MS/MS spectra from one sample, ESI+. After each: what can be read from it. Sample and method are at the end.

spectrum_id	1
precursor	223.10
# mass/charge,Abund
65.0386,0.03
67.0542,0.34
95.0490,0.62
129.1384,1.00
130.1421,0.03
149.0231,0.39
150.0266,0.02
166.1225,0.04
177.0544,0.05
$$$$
By mass alone: 67.0542 C5H7+. Elutes at 3.0 min.

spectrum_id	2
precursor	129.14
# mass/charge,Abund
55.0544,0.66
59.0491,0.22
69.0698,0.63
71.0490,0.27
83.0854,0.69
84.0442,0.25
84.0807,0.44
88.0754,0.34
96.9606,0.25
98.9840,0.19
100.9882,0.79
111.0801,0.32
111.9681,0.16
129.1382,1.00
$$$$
By mass alone: 84.0807 C5H10N+, 83.0854 C6H11+, 69.0698 C5H9+, 55.0544 C4H7+. Commonly read as 84.0807 (lysine or pipecolate immonium), though other structures fit. Elutes at 3.0 min.

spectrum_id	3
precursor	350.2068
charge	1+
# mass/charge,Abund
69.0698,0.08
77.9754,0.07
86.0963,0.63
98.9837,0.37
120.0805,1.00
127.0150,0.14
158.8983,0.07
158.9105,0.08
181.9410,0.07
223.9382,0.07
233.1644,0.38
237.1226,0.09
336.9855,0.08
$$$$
By mass alone: 120.0805 C8H10N+, 86.0963 C5H12N+, 69.0698 C5H9+. Commonly read as 120.0805 (phenylalanine immonium), 86.0963 (leucine or isoleucine immonium), though other structures fit. Elutes at 3.1 min.

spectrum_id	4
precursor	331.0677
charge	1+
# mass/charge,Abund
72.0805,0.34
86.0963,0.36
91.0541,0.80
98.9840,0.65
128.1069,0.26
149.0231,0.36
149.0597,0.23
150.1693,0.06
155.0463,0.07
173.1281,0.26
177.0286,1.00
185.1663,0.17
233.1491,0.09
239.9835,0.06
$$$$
By mass alone: 91.0541 C7H7+, 86.0963 C5H12N+, 72.0805 C4H10N+. Commonly read as 91.0541 (benzyl or tropylium), 86.0963 (leucine or isoleucine immonium), though other structures fit. Elutes at 3.1 min.

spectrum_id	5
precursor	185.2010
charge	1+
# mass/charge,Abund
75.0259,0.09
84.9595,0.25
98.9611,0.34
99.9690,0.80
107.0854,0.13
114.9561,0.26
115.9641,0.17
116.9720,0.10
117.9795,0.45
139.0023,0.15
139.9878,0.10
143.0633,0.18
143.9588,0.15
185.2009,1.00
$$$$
Not annotated. Elutes at 3.1 min.

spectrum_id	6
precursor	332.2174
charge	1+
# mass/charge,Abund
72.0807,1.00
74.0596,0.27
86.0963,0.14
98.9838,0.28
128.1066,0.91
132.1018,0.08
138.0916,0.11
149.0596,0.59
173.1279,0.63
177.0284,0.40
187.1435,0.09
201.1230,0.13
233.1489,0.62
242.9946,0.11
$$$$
By mass alone: 86.0963 C5H12N+, 74.0596 C3H8NO+, 72.0807 C4H10N+. Elutes at 3.1 min.

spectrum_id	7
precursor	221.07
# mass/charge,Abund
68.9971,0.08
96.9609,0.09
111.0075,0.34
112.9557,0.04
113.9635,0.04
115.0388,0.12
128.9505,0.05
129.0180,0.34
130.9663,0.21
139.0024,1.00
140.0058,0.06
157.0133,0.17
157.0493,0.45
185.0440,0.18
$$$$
By mass alone: 115.0388 C5H7O3+. Elutes at 3.1 min.

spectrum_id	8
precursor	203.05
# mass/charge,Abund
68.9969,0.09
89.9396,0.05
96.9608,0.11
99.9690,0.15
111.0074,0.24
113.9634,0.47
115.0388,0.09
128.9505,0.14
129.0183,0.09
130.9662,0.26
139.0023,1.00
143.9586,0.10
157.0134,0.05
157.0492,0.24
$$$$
By mass alone: 115.0388 C5H7O3+, 111.0074 C5H3O3+. Elutes at 3.2 min.

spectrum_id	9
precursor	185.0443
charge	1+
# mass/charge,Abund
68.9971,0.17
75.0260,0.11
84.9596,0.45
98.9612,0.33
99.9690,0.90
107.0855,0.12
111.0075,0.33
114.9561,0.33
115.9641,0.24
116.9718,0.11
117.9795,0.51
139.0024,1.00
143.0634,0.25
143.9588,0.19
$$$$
By mass alone: 111.0075 C5H3O3+. Elutes at 3.2 min.

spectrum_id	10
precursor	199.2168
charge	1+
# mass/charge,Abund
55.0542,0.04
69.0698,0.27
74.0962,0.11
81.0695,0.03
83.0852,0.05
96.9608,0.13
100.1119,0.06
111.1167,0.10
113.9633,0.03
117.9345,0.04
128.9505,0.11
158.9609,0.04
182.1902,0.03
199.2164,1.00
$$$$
By mass alone: 111.1167 C8H15+, 100.1119 C6H14N+, 83.0852 C6H11+, 74.0962 C4H12N+, 69.0698 C5H9+, 55.0542 C4H7+. Elutes at 3.2 min.

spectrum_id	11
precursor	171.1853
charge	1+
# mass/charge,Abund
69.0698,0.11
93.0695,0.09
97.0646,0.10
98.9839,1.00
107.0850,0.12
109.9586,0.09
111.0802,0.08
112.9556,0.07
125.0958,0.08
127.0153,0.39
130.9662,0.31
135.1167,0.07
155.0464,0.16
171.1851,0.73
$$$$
By mass alone: 69.0698 C5H9+. Elutes at 3.2 min.

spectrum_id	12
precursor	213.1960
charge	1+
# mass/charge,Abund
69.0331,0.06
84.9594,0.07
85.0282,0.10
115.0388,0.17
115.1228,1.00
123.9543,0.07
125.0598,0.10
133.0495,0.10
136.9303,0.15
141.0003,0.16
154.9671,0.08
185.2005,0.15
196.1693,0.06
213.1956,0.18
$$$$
By mass alone: 115.1228 C6H15N2+. Elutes at 3.2 min.

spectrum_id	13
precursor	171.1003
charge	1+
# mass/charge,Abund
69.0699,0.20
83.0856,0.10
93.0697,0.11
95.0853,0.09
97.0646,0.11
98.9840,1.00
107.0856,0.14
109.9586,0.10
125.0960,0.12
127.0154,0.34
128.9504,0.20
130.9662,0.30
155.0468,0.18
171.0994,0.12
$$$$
By mass alone: 107.0856 C8H11+, 95.0853 C7H11+, 93.0697 C7H9+, 83.0856 C6H11+, 69.0699 C5H9+. Elutes at 3.2 min.

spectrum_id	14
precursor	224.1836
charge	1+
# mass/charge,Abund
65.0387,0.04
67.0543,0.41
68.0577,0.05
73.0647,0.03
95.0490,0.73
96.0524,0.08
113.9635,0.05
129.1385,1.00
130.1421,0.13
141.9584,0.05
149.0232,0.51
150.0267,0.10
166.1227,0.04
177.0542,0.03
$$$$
Likely formula C13H22N2O ([M+H]+, ion C13H23N2O+). What was isolated is the M+1 isotope of that ion. Elutes at 3.3 min.

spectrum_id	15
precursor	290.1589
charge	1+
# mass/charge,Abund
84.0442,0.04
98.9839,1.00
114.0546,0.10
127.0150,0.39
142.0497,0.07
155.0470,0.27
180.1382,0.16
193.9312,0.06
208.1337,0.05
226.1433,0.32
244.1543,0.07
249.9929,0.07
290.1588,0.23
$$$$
By mass alone: 142.0497 C6H8NO3+, 114.0546 C5H8NO2+. Elutes at 3.3 min.

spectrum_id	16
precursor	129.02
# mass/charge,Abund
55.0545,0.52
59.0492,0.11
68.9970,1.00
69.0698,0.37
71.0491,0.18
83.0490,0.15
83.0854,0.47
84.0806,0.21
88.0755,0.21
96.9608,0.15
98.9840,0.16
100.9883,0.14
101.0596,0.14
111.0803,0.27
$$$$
No confident match or formula. Elutes at 3.3 min.

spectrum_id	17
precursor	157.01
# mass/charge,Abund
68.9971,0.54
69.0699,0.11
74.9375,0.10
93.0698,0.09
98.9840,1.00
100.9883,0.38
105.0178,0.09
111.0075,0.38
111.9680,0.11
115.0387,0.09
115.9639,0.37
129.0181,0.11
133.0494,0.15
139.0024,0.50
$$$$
By mass alone: 105.0178 C3H5O4+. Elutes at 3.3 min.

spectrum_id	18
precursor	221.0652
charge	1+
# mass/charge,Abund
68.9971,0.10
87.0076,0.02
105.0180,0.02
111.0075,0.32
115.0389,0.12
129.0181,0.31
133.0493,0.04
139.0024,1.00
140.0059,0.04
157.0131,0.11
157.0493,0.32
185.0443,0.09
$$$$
By mass alone: 115.0389 C5H7O3+. Elutes at 3.3 min.

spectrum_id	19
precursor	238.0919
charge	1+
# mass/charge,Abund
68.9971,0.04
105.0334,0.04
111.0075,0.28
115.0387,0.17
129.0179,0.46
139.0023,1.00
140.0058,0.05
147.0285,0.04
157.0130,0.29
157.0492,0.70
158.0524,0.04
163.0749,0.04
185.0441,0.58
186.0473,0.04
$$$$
By mass alone: 115.0387 C5H7O3+. Elutes at 3.4 min.

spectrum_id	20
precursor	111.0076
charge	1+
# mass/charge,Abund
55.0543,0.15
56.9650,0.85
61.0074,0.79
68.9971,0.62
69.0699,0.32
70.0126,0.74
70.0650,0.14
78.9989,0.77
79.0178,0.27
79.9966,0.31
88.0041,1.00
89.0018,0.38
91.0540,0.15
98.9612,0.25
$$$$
By mass alone: 79.0178 C5H3O+. Elutes at 3.4 min.

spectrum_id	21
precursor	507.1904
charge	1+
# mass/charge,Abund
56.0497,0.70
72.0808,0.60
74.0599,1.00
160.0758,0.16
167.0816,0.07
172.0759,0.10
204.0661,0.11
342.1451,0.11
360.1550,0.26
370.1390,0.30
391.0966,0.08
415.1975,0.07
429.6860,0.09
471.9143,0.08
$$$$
By mass alone: 74.0599 C3H8NO+, 72.0808 C4H10N+, 56.0497 C3H6N+. Elutes at 3.5 min.

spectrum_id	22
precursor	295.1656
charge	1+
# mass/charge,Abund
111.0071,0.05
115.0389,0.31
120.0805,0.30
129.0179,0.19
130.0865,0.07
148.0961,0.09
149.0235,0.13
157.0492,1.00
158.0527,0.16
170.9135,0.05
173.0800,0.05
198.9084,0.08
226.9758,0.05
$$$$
By mass alone: 148.0961 C6H14NO3+, 120.0805 C8H10N+, 115.0389 C5H7O3+. Commonly read as 120.0805 (phenylalanine immonium), though other structures fit. Elutes at 3.6 min.

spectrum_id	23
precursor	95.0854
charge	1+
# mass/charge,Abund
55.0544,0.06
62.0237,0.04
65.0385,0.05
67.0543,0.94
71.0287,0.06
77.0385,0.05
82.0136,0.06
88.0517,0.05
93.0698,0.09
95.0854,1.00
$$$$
By mass alone: 93.0698 C7H9+, 67.0543 C5H7+, 65.0385 C5H5+, 55.0544 C4H7+. Elutes at 3.7 min.

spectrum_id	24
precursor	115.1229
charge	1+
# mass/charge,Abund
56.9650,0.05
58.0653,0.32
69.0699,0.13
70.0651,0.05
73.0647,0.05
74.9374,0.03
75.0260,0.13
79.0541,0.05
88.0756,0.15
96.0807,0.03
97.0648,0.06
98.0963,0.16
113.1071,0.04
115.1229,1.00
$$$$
Possibly a dimer of the ion at 58.0653. By mass alone: 113.1071 C6H13N2+, 98.0963 C6H12N+, 70.0651 C4H8N+, 69.0699 C5H9+, 58.0653 C3H8N+. Commonly read as 70.0651 (proline immonium), though other structures fit. Elutes at 3.7 min.

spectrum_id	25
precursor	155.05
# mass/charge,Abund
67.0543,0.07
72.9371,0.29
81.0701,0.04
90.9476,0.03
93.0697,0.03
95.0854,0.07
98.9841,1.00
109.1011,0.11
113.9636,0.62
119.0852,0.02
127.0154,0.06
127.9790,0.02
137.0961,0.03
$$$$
No annotation. Elutes at 4.0 min.

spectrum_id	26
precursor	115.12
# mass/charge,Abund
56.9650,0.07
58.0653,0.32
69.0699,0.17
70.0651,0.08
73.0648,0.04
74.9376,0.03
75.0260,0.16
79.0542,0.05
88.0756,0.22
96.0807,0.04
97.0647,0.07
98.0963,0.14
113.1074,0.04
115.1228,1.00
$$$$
Possibly a dimer of the ion at 58.0653. Elutes at 4.1 min.

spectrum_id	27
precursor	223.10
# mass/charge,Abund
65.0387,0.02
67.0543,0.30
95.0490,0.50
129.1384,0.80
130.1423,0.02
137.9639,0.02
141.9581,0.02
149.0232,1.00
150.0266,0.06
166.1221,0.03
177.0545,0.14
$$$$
By mass alone: 67.0543 C5H7+. Elutes at 4.1 min.

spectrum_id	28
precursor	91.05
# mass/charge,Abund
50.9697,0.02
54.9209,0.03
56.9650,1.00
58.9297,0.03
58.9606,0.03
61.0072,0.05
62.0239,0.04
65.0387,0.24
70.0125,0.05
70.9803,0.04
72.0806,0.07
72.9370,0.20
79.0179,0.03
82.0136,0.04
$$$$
No confident match or formula. Elutes at 4.1 min.

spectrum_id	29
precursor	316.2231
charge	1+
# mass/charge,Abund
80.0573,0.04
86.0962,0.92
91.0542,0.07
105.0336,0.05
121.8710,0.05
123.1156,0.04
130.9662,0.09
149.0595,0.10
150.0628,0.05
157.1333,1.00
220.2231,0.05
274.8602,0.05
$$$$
By mass alone: 91.0542 C7H7+, 86.0962 C5H12N+. Commonly read as 86.0962 (leucine or isoleucine immonium), though other structures fit. Elutes at 4.2 min.

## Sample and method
Listed for the study as a whole: Bacteria, Fungi
Mass spectrometer: Q Exactive Plus
Preparation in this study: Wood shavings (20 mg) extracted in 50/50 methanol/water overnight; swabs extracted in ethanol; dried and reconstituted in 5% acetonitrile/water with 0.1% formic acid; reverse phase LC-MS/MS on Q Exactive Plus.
Extract: ethanol swab extract
Material: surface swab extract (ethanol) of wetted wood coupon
Method: reverse phase LC-MS/MS, Q Exactive Plus
Data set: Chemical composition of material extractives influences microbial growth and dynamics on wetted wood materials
